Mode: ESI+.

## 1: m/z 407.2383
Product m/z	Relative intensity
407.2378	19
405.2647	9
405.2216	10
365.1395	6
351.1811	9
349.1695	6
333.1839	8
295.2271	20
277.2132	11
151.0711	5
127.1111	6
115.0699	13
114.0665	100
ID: Formula candidates: C18H35N2O8+, score 0.10. RT = 5.1 min

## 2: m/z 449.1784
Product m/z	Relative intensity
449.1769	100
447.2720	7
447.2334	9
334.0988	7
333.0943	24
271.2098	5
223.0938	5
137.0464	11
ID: Best ion formula, uncertain: C21H30NaO9+. This scan alone may not settle the call. RT = 5.1 min.
Peaks: 449.1769: C21H30NaO9+ (precursor) | 333.0943: C15H18NaO7+ | 223.0938: C10H16NaO4+ | 137.0464: C4H9O5+

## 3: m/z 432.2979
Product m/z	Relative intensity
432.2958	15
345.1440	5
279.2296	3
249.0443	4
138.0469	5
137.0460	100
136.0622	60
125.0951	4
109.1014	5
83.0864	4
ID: C23H38N5O3+; most likely C23H37N5O3 as [M+H]+. No structure assigned. This scan alone may not settle the call. RT = 5.4 min.
Candidates for C23H37N5O3 [M+H]+, with the chance of each: O=C(O)CCCCCCCCCCCCCCCCC(=O)Nc1ncnc2nc[nH]c12 (in silico), p=0.12 | other, p=0.88
Peaks: 432.2958: C23H38N5O3+ (precursor) | 137.0460: C5H5N4O+ | 136.0622: C5H6N5+ | 109.1014: C8H13+

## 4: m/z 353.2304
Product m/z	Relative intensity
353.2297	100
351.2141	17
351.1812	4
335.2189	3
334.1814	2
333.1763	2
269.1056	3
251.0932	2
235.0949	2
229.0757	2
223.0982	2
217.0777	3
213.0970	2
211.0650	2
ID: Best ion formula, uncertain: C18H34NaO5+. This scan alone may not settle the call. RT = 4.7 min

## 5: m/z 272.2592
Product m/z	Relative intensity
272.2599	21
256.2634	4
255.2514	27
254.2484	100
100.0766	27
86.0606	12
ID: C16H34NO2+; most likely C16H33NO2 as [M+H]+. No structure assigned. RT = 5.4 min.
Candidates for C16H33NO2 [M+H]+, with the chance of each: CCCCCCCCCCCCN1CCOC(O)C1 (in silico), p=0.11 | other, p=0.89
Peaks: 272.2599: C16H34NO2+ (precursor) | 254.2484: C16H32NO+ (H2O lost) | 100.0766: C5H10NO+ | 86.0606: C4H8NO+

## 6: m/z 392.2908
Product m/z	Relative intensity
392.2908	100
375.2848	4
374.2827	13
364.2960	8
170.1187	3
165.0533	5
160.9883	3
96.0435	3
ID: C22H38N3O3+; most likely C22H37N3O3 as [M+H]+. No structure assigned. RT = 5.2 min.
Peaks: 392.2908: C22H38N3O3+ (precursor) | 374.2827: C22H36N3O2+ (H2O lost) | 364.2960: C21H38N3O2+ (CO lost) | 170.1187: C9H16NO2+ | 96.0435: C5H6NO+

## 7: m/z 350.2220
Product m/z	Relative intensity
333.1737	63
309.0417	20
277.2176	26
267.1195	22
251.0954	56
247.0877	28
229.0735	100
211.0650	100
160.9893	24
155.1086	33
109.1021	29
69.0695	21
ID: By mass alone: 109.1021 C8H13+, 69.0695 C5H9+. RT = 4.7 min

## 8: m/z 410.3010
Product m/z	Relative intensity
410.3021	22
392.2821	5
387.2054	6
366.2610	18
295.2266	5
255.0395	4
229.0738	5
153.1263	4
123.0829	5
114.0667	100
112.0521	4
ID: Best ion formula, uncertain: C22H40N3O4+. This ion alone may not settle the call. RT = 5.1 min.
Peaks: 410.3021: C22H40N3O4+ (precursor) | 366.2610: C21H36NO4+ (CH4N2 lost) | 295.2266: C18H31O3+ | 114.0667: C4H8N3O+

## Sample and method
Organism: Homo sapiens
Mass spectrometer: maXis
Study design: Pregnant participants took a probiotic supplement intended to promote a vaginal microbiome associated with lower risk of spontaneous preterm birth. Vaginal swabs, rectal swabs and urine were collected before and after supplementation and profiled by untargeted LC-MS/MS.
Preparation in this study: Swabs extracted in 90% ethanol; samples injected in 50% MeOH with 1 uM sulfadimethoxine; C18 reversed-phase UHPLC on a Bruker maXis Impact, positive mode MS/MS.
Material: vaginal swab
Treatment: after probiotic supplement
Method: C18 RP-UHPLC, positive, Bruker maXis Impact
Clinical group: pregnant
Dataset: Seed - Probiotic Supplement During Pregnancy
